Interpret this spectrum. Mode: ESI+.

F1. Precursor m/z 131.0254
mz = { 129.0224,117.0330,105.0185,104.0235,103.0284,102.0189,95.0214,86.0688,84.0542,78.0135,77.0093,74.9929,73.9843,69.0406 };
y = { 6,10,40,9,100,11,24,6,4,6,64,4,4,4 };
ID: No confident match or formula. Retention 35 s.

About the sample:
Sample origin: Bondarzewia occidentalis
Mass spectrometer: impact HD
Extract: methanol
Material: mushroom fruiting body tissue
Setting: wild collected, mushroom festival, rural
Project: Mount Pisgah Mushrooms 2019 Samples
Keywords: Mushrooms, Mount Pisgah
